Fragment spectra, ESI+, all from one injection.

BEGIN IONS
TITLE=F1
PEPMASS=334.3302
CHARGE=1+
57.0697 56 C4H9+
59.0490 13 C3H7O+
71.0853 51 C5H11+
73.0282 11 C3H5O2+
85.1009 43 C6H13+
87.0438 27 C4H7O2+
89.0594 100
107.0700 8 C4H11O3+
133.0856 31
151.0963 14
177.1117 5
195.1220 8
227.2000 58
228.2034 30
END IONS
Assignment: Likely formula C19H40O3 ([M+NH4]+, ion C19H44NO3+). Retention time: 1909 s.
Candidates for C19H40O3 [M+NH4]+, with the chance of each: 46% 2-(2-pentadecoxyethoxy)ethanol, CCCCCCCCCCCCCCCOCCOCCO; 54% not listed

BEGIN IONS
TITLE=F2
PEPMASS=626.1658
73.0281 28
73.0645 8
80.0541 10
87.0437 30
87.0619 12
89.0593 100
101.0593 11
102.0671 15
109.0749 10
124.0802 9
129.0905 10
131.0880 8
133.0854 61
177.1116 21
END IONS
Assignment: Small ions: 133.0854 C6H13O3+, 129.0905 C7H13O2+, 101.0593 C5H9O2+, 89.0593 C4H9O2+, 87.0437 C4H7O2+, 73.0645 C4H9O+, 73.0281 C3H5O2+. Often a marker: 133.0854 (polyethylene glycol unit), 89.0593 (polyethylene glycol unit); isomers are possible. Formula: undetermined. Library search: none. Retention time: 1909 s.

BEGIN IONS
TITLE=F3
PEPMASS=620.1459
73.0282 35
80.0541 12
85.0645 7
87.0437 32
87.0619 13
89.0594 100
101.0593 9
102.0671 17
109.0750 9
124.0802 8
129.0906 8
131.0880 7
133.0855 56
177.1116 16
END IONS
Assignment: Small ions: 133.0855 C6H13O3+, 129.0906 C7H13O2+, 101.0593 C5H9O2+, 89.0594 C4H9O2+, 87.0437 C4H7O2+, 85.0645 C5H9O+, 73.0282 C3H5O2+. Often a marker: 133.0855 (polyethylene glycol unit), 89.0594 (polyethylene glycol unit); isomers are possible. Formula: undetermined. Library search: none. Retention time: 1911 s.

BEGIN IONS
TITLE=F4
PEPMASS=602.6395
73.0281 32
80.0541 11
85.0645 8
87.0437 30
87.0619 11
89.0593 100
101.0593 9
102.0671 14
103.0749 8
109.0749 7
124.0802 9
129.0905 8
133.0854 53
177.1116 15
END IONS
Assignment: Small ions: 133.0854 C6H13O3+, 129.0905 C7H13O2+, 103.0749 C5H11O2+, 101.0593 C5H9O2+, 89.0593 C4H9O2+, 87.0437 C4H7O2+, 85.0645 C5H9O+, 73.0281 C3H5O2+. Often a marker: 133.0854 (polyethylene glycol unit), 89.0593 (polyethylene glycol unit); isomers are possible. Formula: undetermined. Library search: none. Retention time: 1912 s.

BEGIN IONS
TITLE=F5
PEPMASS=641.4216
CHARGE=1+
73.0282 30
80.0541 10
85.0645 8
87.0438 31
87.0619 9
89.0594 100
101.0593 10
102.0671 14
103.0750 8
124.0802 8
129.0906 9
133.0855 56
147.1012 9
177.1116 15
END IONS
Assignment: Small ions: 147.1012 C7H15O3+, 133.0855 C6H13O3+, 129.0906 C7H13O2+, 103.0750 C5H11O2+, 101.0593 C5H9O2+, 89.0594 C4H9O2+, 87.0438 C4H7O2+, 85.0645 C5H9O+, 73.0282 C3H5O2+. Often a marker: 133.0855 (polyethylene glycol unit), 89.0594 (polyethylene glycol unit); isomers are possible. Candidate ion formulas, none certain: C33H62NaO10+ (score 0.09, explains 78%). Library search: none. Retention time: 1914 s.

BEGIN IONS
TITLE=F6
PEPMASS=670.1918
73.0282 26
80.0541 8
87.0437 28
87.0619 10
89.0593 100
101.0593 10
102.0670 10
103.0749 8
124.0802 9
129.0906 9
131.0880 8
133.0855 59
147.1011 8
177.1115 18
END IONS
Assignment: Small ions: 147.1011 C7H15O3+, 133.0855 C6H13O3+, 129.0906 C7H13O2+, 103.0749 C5H11O2+, 101.0593 C5H9O2+, 89.0593 C4H9O2+, 87.0437 C4H7O2+, 73.0282 C3H5O2+. Often a marker: 133.0855 (polyethylene glycol unit), 89.0593 (polyethylene glycol unit); isomers are possible. Candidate ion formulas, none certain: C24H36N3O19+ (score 0.11, explains 80%). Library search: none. Retention time: 1914 s.

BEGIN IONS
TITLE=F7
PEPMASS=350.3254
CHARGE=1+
57.0697 20 C4H9+
59.0489 8 C3H7O+
71.0853 22 C5H11+
85.1008 15 C6H13+
87.0437 29 C4H7O2+
89.0593 33
101.0593 44 C5H9O2+
133.0854 13
151.0959 29 C6H15O4+
227.1998 100
228.2032 11
END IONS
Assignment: Likely formula C19H40O4 ([M+NH4]+, ion C19H44NO4+). Likely class: Organooxygen compounds. Retention time: 1915 s.
Candidates for C19H40O4 [M+NH4]+, with the chance of each: 45% 2-[2-(2-tridecoxyethoxy)ethoxy]ethanol, CCCCCCCCCCCCCOCCOCCOCCO; 5% 2-[2-[2-(11-methyldodecoxy)ethoxy]ethoxy]ethanol, CC(C)CCCCCCCCCCOCCOCCOCCO; 50% not listed

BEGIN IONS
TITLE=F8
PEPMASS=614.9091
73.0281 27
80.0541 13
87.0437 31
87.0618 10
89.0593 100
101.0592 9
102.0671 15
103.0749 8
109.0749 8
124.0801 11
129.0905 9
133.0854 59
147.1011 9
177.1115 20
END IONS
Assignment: Small ions: 147.1011 C7H15O3+, 133.0854 C6H13O3+, 129.0905 C7H13O2+, 103.0749 C5H11O2+, 101.0592 C5H9O2+, 89.0593 C4H9O2+, 87.0437 C4H7O2+, 73.0281 C3H5O2+. Often a marker: 133.0854 (polyethylene glycol unit), 89.0593 (polyethylene glycol unit); isomers are possible. Formula: undetermined. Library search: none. Retention time: 1915 s.

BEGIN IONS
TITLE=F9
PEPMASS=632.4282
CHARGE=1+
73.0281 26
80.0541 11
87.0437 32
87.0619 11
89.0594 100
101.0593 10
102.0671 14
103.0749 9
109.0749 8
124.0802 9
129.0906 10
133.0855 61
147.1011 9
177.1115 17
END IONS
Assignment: Small ions: 147.1011 C7H15O3+, 133.0855 C6H13O3+, 129.0906 C7H13O2+, 103.0749 C5H11O2+, 101.0593 C5H9O2+, 89.0594 C4H9O2+, 87.0437 C4H7O2+, 73.0281 C3H5O2+. Often a marker: 133.0855 (polyethylene glycol unit), 89.0594 (polyethylene glycol unit); isomers are possible. Candidate ion formulas, none certain: C32H62N3O7S+ (score 0.12, explains 84%). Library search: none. Retention time: 1917 s.

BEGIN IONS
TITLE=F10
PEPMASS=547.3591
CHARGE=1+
59.0489 21 C3H7O+
73.0281 38 C3H5O2+
80.0541 15
87.0437 29 C4H7O2+
87.0619 13
89.0593 100
101.0592 9 C5H9O2+
102.0671 16
103.0749 8 C5H11O2+
109.0749 13
124.0802 10
131.0880 9
133.0854 51
177.1115 15
END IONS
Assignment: Ion formula probably C30H52NaO7+. This spectrum alone may not be enough to confirm it. Retention time: 1919 s.

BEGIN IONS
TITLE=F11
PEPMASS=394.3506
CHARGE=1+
57.0697 25 C4H9+
59.0490 13 C3H7O+
71.0854 15 C5H11+
74.0962 12
85.1009 15 C6H13+
87.0437 50 C4H7O2+
89.0593 48
133.0854 25
177.1111 5
195.1221 32 C8H19O5+
199.1686 4 C12H23O2+
227.1999 100
228.2035 8
349.2940 6 C19H41O5+ loss of C2H7N
END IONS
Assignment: Ion formula probably C21H48NO5+. Retention time: 1922 s.

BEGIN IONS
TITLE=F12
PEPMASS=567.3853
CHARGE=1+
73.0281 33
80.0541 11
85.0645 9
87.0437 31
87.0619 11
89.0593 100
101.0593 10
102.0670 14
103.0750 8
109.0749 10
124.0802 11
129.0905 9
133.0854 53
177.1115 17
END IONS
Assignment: Small ions: 133.0854 C6H13O3+, 129.0905 C7H13O2+, 103.0750 C5H11O2+, 101.0593 C5H9O2+, 89.0593 C4H9O2+, 87.0437 C4H7O2+, 85.0645 C5H9O+, 73.0281 C3H5O2+. Often a marker: 133.0854 (polyethylene glycol unit), 89.0593 (polyethylene glycol unit); isomers are possible. Formula: undetermined. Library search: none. Retention time: 1922 s.

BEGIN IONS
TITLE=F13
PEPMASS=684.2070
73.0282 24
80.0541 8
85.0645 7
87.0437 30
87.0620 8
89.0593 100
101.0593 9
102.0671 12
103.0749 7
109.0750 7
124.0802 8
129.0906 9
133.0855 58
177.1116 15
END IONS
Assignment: Small ions: 133.0855 C6H13O3+, 129.0906 C7H13O2+, 103.0749 C5H11O2+, 101.0593 C5H9O2+, 89.0593 C4H9O2+, 87.0437 C4H7O2+, 85.0645 C5H9O+, 73.0282 C3H5O2+. Often a marker: 133.0855 (polyethylene glycol unit), 89.0593 (polyethylene glycol unit); isomers are possible. Formula: undetermined. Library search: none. Retention time: 1923 s.

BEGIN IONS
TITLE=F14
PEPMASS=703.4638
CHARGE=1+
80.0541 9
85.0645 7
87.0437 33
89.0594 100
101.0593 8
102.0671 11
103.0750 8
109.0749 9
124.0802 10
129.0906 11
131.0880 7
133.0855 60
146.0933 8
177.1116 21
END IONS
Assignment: Small ions: 133.0855 C6H13O3+, 129.0906 C7H13O2+, 103.0750 C5H11O2+, 101.0593 C5H9O2+, 89.0594 C4H9O2+, 87.0437 C4H7O2+, 85.0645 C5H9O+. Often a marker: 133.0855 (polyethylene glycol unit), 89.0594 (polyethylene glycol unit); isomers are possible. Formula: undetermined. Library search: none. Retention time: 1924 s.

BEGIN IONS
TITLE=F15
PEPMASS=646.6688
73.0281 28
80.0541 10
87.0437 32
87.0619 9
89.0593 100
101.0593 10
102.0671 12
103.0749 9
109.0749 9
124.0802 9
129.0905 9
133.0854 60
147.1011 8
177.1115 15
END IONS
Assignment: Small ions: 147.1011 C7H15O3+, 133.0854 C6H13O3+, 129.0905 C7H13O2+, 103.0749 C5H11O2+, 101.0593 C5H9O2+, 89.0593 C4H9O2+, 87.0437 C4H7O2+, 73.0281 C3H5O2+. Often a marker: 133.0854 (polyethylene glycol unit), 89.0593 (polyethylene glycol unit); isomers are possible. Formula: undetermined. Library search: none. Retention time: 1925 s.

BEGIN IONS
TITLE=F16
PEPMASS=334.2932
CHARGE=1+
57.0697 58 C4H9+
59.0489 9 C3H7O+
71.0853 59 C5H11+
73.0281 11 C3H5O2+
83.0853 4 C6H11+
85.1008 44 C6H13+
87.0437 25 C4H7O2+
89.0593 100
107.0700 5 C4H11O3+
133.0854 29
151.0960 19 C6H15O4+
195.1222 6
227.1998 73
228.2034 21
END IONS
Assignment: Ion formula probably C18H40NO4+. Retention time: 1927 s.
Candidates for C18H36O4 [M+NH4]+, with the chance of each: 25% 2-[2-(2-dodec-1-enoxyethoxy)ethoxy]ethanol, CCCCCCCCCCC=COCCOCCOCCO; 75% not listed

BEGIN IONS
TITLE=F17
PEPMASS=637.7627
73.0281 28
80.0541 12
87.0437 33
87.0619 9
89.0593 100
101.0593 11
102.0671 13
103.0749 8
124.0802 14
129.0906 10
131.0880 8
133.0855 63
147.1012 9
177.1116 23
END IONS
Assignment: Small ions: 147.1012 C7H15O3+, 133.0855 C6H13O3+, 129.0906 C7H13O2+, 103.0749 C5H11O2+, 101.0593 C5H9O2+, 89.0593 C4H9O2+, 87.0437 C4H7O2+, 73.0281 C3H5O2+. Often a marker: 133.0855 (polyethylene glycol unit), 89.0593 (polyethylene glycol unit); isomers are possible. Formula: undetermined. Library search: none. Retention time: 1928 s.

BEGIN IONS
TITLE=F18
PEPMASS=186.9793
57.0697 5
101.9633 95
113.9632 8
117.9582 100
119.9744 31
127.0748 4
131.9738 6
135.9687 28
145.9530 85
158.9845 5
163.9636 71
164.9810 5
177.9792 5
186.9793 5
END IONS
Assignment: Likely inorganic or metal-containing ion. Retention time: 1929 s.

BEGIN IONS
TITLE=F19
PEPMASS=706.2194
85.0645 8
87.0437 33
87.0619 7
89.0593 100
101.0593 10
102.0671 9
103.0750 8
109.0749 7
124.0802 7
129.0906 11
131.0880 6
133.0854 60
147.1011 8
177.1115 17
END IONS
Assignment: Small ions: 147.1011 C7H15O3+, 133.0854 C6H13O3+, 129.0906 C7H13O2+, 103.0750 C5H11O2+, 101.0593 C5H9O2+, 89.0593 C4H9O2+, 87.0437 C4H7O2+, 85.0645 C5H9O+. Often a marker: 133.0854 (polyethylene glycol unit), 89.0593 (polyethylene glycol unit); isomers are possible. Candidate ion formulas, none certain: C33H37N3NaO13+ (score 0.14, explains 79%). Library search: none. Retention time: 1931 s.

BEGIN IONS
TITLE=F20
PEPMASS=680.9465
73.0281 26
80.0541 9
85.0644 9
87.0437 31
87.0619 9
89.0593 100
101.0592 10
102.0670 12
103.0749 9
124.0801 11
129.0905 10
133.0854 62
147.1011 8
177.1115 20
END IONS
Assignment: Small ions: 147.1011 C7H15O3+, 133.0854 C6H13O3+, 129.0905 C7H13O2+, 103.0749 C5H11O2+, 101.0592 C5H9O2+, 89.0593 C4H9O2+, 87.0437 C4H7O2+, 85.0644 C5H9O+, 73.0281 C3H5O2+. Often a marker: 133.0854 (polyethylene glycol unit), 89.0593 (polyethylene glycol unit); isomers are possible. Formula: undetermined. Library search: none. Retention time: 1932 s.

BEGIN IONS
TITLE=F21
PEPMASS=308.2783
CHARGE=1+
57.0697 23 C4H9+
59.0489 49 C3H7O+
71.0852 28 C5H11+
73.0281 7 C3H5O2+
85.1008 27 C6H13+
87.0438 6 C4H7O2+
89.0593 100
101.0592 10 C5H9O2+
107.0699 8 C4H11O3+
117.0905 6 C6H13O2+
133.0854 27
151.0959 60 C6H15O4+
219.8746 6
291.2517 7 C16H35O4+ loss of NH3
END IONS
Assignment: Tentatively 2-[2-(2-decoxyethoxy)ethoxy]ethanol, CCCCCCCCCCOCCOCCOCCO or a related isomer (C16H34O4, [M+NH4]+). Likely class: Organooxygen compounds. Retention time: 1932 s.
Candidates for C16H34O4 [M+NH4]+, with the chance of each: 14% 2-[2-(2-decoxyethoxy)ethoxy]ethanol, CCCCCCCCCCOCCOCCOCCO; 86% not listed

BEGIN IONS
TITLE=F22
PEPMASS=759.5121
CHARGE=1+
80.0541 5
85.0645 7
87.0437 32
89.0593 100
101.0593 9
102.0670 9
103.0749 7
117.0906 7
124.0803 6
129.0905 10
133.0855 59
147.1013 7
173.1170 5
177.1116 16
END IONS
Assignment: Small ions: 147.1013 C7H15O3+, 133.0855 C6H13O3+, 129.0905 C7H13O2+, 117.0906 C6H13O2+, 103.0749 C5H11O2+, 101.0593 C5H9O2+, 89.0593 C4H9O2+, 87.0437 C4H7O2+, 85.0645 C5H9O+. Often a marker: 133.0855 (polyethylene glycol unit), 89.0593 (polyethylene glycol unit); isomers are possible. Candidate ion formulas, none certain: C43H71N2O9+ (score 0.26, explains 83%); C41H76O10P+ (score 0.13, explains 83%). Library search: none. Retention time: 1934 s.

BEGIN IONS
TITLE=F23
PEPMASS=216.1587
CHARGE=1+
57.0697 22 C4H9+
71.0489 17 C4H7O+
89.0593 22
90.0546 21 C3H8NO2+
105.0694 20 C8H9+
111.0436 49 C6H7O2+
119.0850 16 C9H11+ loss of C2H11NO3
143.0851 17
155.0698 76
157.1005 20
159.1164 19
170.1534 57 C10H20NO+ loss of CH2O2
173.0802 100
199.1475 54
END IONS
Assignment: Likely formula C11H21NO3 ([M+H]+, ion C11H22NO3+). Retention time: 1936 s.

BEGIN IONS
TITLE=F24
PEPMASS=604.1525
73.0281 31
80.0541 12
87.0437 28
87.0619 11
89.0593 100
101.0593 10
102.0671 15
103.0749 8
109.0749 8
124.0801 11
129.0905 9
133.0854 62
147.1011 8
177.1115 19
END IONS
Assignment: Small ions: 147.1011 C7H15O3+, 133.0854 C6H13O3+, 129.0905 C7H13O2+, 103.0749 C5H11O2+, 101.0593 C5H9O2+, 89.0593 C4H9O2+, 87.0437 C4H7O2+, 73.0281 C3H5O2+. Often a marker: 133.0854 (polyethylene glycol unit), 89.0593 (polyethylene glycol unit); isomers are possible. Formula: undetermined. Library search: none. Retention time: 1936 s.

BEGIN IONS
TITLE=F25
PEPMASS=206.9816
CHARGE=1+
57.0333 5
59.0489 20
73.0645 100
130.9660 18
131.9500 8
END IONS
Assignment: Formula: undetermined. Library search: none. Retention time: 1940 s.

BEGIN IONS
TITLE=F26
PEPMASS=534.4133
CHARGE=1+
59.0489 25 C3H7O+
73.0281 40 C3H5O2+
80.0541 15
85.0645 7 C5H9O+
87.0437 29 C4H7O2+
87.0619 14
89.0594 100
101.0593 9 C5H9O2+
102.0671 17
109.0748 10
124.0802 10
131.0882 9
133.0855 57
177.1115 15
END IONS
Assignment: Ion formula probably C32H56NO5+. Retention time: 1942 s.

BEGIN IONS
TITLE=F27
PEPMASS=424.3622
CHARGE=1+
57.0333 40 C3H5O+
59.0490 42 C3H7O+
69.0696 38 C5H9+
71.0852 24 C5H11+
81.0696 48 C6H9+
89.0594 100
95.0852 33 C7H11+
101.0595 25 C5H9O2+
109.1008 31 C8H13+
119.0852 30 C9H11+
121.1007 25 C9H13+
123.1164 24 C9H15+
133.0854 51
135.1164 23 C10H15+
END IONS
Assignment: [M+NH4]+ of C22H46O6; probably Laureth-5, CCCCCCCCCCCCOCCOCCOCCOCCOCCO or a near isomer. A better scan would help confirm this. Retention time: 1943 s.
Candidates for C22H46O6 [M+NH4]+, with the chance of each: 38% Laureth-5, CCCCCCCCCCCCOCCOCCOCCOCCOCCO; 62% not listed

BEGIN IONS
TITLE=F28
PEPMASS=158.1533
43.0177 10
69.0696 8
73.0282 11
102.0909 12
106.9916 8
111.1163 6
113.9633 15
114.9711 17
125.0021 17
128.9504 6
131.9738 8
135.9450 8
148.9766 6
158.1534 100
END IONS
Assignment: Likely formula C9H19NO ([M+H]+, ion C9H20NO+). Retention time: 1944 s.

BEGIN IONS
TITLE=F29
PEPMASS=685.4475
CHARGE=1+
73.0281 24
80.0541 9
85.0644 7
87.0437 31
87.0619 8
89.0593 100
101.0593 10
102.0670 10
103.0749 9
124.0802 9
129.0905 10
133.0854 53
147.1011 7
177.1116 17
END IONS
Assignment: Small ions: 147.1011 C7H15O3+, 133.0854 C6H13O3+, 129.0905 C7H13O2+, 103.0749 C5H11O2+, 101.0593 C5H9O2+, 89.0593 C4H9O2+, 87.0437 C4H7O2+, 85.0644 C5H9O+, 73.0281 C3H5O2+. Often a marker: 133.0854 (polyethylene glycol unit), 89.0593 (polyethylene glycol unit); isomers are possible. Candidate ion formulas, none certain: C35H66NaO11+ (score 0.13, explains 78%). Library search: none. Retention time: 1946 s.

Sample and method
Source: Archangium primigenium
MS platform: Orbitrap Fusion
This injection: method: Orbitrap Fusion
Dataset: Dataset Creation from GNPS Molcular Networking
Tags: Archangium
